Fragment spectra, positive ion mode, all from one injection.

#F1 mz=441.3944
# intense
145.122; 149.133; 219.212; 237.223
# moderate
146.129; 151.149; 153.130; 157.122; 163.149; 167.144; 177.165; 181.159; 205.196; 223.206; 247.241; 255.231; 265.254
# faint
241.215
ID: The ion is C27H53O4+. This scan alone may not settle the call. Elutes at 6.9 min.

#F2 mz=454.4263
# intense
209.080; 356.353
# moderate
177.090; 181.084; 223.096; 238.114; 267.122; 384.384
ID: Best ion formula, uncertain: C28H56NO3+. Some main peaks are unassigned, so the spectrum may be mixed. Elutes at 7.1 min.

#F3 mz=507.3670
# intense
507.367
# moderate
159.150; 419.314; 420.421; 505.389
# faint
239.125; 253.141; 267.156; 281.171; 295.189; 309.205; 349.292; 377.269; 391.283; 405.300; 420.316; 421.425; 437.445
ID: Best ion formula, uncertain: C28H52NaO6+. This scan alone may not settle the call. Elutes at 6.4 min.

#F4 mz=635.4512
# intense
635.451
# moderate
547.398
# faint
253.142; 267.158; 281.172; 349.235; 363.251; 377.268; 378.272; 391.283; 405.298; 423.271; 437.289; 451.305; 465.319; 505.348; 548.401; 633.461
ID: Ion C35H64NaO8+, likely [M+Na]+ of C35H64O8; structure open. This scan alone may not settle the call. Elutes at 7.0 min.
Annotated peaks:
635.451 = C35H64NaO8+ (precursor)
505.348 = C28H50NaO6+
451.305 = C26H43O6+
437.289 = C25H41O6+
377.268 = C23H37O4+
281.172 = C14H26NaO4+
267.158 = C15H23O4+
253.142 = C14H21O4+

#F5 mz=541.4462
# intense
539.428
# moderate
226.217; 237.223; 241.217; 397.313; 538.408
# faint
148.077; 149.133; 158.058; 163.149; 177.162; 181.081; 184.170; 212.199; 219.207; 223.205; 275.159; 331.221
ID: Best ion formula, uncertain: C32H61O6+. Elutes at 6.6 min.

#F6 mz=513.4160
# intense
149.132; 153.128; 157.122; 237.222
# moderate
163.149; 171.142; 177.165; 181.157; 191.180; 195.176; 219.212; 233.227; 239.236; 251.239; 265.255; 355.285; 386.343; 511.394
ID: Ion C30H57O6+, likely [M+H]+ of C30H56O6; structure open. Class: Fatty Acyls. Elutes at 6.5 min.
Annotated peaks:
355.285 = C21H39O4+
239.236 = C16H31O+
237.222 = C16H29O+
233.227 = C17H29+
181.157 = C12H21O+
163.149 = C12H19+
157.122 = C9H17O2+
153.128 = C10H17O+
149.132 = C11H17+

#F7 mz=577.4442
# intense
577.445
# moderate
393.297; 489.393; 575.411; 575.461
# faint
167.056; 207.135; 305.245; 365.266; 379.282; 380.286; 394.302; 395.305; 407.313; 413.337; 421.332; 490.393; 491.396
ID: Best ion formula, uncertain: C33H62NaO6+. Elutes at 6.8 min.
Annotated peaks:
577.445 = C33H62NaO6+ (precursor)
393.297 = C22H42NaO4+
365.266 = C20H38NaO4+
305.245 = C18H34NaO2+

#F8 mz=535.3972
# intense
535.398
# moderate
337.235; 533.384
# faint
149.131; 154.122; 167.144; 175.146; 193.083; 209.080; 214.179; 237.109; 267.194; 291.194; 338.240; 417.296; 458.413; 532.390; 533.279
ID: Best ion formula, uncertain: C30H56NaO6+. Elutes at 6.7 min.

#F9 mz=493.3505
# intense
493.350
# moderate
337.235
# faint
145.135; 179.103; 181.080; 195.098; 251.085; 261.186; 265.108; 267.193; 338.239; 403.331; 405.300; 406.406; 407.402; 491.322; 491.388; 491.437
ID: Best ion formula, uncertain: C27H50NaO6+. This scan alone may not settle the call. Elutes at 6.5 min.
Annotated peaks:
493.350 = C27H50NaO6+ (precursor)
405.300 = C25H41O4+ (loss of C2H9NaO2)
337.235 = C18H34NaO4+
267.193 = C14H28NaO3+
195.098 = C9H16NaO3+
179.103 = C9H16NaO2+

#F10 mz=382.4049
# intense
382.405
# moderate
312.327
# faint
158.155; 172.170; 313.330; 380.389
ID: Likely amylamine-C20:0, CCCCCCCCCCCCCCCCCCCC(=O)NCCCCC or a close isomer (C25H51NO, [M+H]+). Class: Fatty Acyls. Elutes at 6.8 min.
Annotated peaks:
382.405 = C25H52NO+ (precursor)
312.327 = C20H42NO+ (loss of C5H10)
158.155 = C9H20NO+
Structure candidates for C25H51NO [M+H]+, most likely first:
amylamine-C20:0, CCCCCCCCCCCCCCCCCCCC(=O)NCCCCC 0.23
CCCCCCCCCCCCCCCCCCCC(=O)NCC(C)CC (in silico) 0.05
CCCCCCCCCCCCCCCCCCCC(=O)NCCC(C)C (in silico) 0.03
none of these 0.69

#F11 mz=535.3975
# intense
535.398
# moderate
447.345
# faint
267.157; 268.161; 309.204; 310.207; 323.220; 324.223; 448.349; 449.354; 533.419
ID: Best ion formula, uncertain: C30H56NaO6+. This scan alone may not settle the call. Elutes at 6.9 min.
Annotated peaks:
535.398 = C30H56NaO6+ (precursor)
309.204 = C16H30NaO4+
267.157 = C13H24NaO4+

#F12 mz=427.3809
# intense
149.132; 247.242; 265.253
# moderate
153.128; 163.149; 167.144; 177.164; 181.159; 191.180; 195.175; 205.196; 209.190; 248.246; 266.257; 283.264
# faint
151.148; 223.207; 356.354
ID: The ion is C26H51O4+. Class: Fatty Acyls. Elutes at 6.7 min.
Annotated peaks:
283.264 = C18H35O2+
265.253 = C18H33O+
209.190 = C14H25O+
195.175 = C13H23O+
191.180 = C14H23+
181.159 = C12H21O+
177.164 = C13H21+
167.144 = C11H19O+
163.149 = C12H19+
153.128 = C10H17O+
151.148 = C11H19+
149.132 = C11H17+

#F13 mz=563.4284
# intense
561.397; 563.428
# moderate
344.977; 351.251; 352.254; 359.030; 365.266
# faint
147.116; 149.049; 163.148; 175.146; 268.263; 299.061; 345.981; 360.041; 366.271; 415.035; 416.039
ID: Best ion formula, uncertain: C32H60NaO6+. This scan alone may not settle the call. Elutes at 6.6 min.

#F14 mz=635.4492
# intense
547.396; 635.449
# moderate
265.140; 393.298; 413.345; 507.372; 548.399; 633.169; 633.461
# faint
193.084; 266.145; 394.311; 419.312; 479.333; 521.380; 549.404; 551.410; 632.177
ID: Best ion formula, uncertain: C35H64NaO8+. This scan alone may not settle the call. Elutes at 6.8 min.

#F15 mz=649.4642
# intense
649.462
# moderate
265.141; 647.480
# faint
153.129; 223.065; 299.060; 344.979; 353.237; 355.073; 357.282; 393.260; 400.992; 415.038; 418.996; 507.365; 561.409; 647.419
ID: Best ion formula, uncertain: C36H66NaO8+. Another ion of the same compound would help confirm this. Elutes at 6.9 min.

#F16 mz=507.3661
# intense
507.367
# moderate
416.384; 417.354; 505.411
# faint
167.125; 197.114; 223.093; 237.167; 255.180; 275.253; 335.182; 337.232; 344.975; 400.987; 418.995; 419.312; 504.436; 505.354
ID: The ion is C28H52NaO6+. This scan alone may not settle the call. Elutes at 6.7 min.

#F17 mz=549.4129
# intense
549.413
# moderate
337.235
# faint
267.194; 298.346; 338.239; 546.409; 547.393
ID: Best ion formula, uncertain: C31H58NaO6+. Elutes at 6.9 min.
Annotated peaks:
549.413 = C31H58NaO6+ (precursor)
267.194 = C16H27O3+

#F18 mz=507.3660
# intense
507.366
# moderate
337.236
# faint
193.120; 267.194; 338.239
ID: Ion C28H52NaO6+, likely [M+Na]+ of C28H52O6; structure open. This scan alone may not settle the call. Elutes at 6.6 min.
Annotated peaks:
507.366 = C28H52NaO6+ (precursor)
337.236 = C20H33O4+
267.194 = C16H27O3+
193.120 = C10H18NaO2+

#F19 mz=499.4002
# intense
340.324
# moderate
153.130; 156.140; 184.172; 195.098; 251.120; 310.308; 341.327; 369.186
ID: The ion is C29H55O6+. This scan alone may not settle the call. Some main peaks are unassigned, so the spectrum may be mixed. Elutes at 6.9 min.

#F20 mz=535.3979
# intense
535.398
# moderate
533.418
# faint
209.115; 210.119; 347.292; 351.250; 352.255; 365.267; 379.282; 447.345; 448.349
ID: Best ion formula, uncertain: C30H56NaO6+. This scan alone may not settle the call. Elutes at 6.6 min.

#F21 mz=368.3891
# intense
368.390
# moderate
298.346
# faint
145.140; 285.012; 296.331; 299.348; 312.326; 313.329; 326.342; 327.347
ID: Ion C24H50NO+, likely [M+H]+ of C24H49NO; structure open. Elutes at 6.9 min.
Annotated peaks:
368.390 = C24H50NO+ (precursor)
326.342 = C21H44NO+ (loss of C3H6)
312.326 = C20H42NO+ (loss of C4H8)
298.346 = C20H44N+ (loss of C4H6O)
296.331 = C20H42N+ (loss of C4H8O)

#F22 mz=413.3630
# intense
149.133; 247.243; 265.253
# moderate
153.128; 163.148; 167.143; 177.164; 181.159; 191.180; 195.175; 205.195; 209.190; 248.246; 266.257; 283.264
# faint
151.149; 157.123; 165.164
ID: The ion is C25H49O4+. Class: Fatty Acyls. Elutes at 6.4 min.
Annotated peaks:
209.190 = C14H25O+
205.195 = C15H25+
195.175 = C13H23O+
191.180 = C14H23+
181.159 = C12H21O+
177.164 = C13H21+
167.143 = C11H19O+
165.164 = C12H21+
163.148 = C12H19+
157.123 = C9H17O2+
153.128 = C10H17O+
151.149 = C11H19+
149.133 = C11H17+

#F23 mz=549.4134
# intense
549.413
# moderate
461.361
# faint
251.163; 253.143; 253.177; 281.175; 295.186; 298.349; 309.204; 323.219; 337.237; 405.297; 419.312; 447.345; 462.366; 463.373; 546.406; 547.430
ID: Best ion formula, uncertain: C31H58NaO6+. Elutes at 7.1 min.
Annotated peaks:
549.413 = C31H58NaO6+ (precursor)
463.373 = C27H52NaO4+ (loss of C4H6O2)
419.312 = C24H44NaO4+
405.297 = C23H42NaO4+
337.237 = C20H33O4+
323.219 = C17H32NaO4+
309.204 = C16H30NaO4+
295.186 = C15H28NaO4+
281.175 = C16H25O4+
253.177 = C13H26NaO3+
253.143 = C14H21O4+
251.163 = C15H23O3+

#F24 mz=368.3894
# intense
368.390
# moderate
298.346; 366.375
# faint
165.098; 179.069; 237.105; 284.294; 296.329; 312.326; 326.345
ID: Best ion formula, uncertain: C24H50NO+. Elutes at 6.9 min.

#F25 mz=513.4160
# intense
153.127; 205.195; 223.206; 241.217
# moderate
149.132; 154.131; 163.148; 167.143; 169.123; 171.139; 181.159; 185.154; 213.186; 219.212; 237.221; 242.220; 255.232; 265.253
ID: [M+H]+ of C30H56O6; a weak lead is 11,14-di(octanoyloxy)tetradecanoic acid, CCCCCCCC(=O)OCCCC(CCCCCCCCCC(=O)O)OC(=O)CCCCCCC or something close to it. Class: Fatty Acyls. Elutes at 6.6 min.
Annotated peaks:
265.253 = C18H33O+
255.232 = C16H31O2+
241.217 = C15H29O2+
237.221 = C16H29O+
223.206 = C15H27O+
205.195 = C15H25+
185.154 = C11H21O2+
169.123 = C10H17O2+
167.143 = C11H19O+
163.148 = C12H19+
153.127 = C10H17O+
149.132 = C11H17+

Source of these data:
Acquired on: maXis
Method: LC-MS/MS, maXis Q-ToF, positive mode
Run type: standard
Material: synthetic acyl ester mixture with fatty acid C4:0
Study: Synthetic mixtures of acyl esters
Tags: acyl esters, lipid
MassIVE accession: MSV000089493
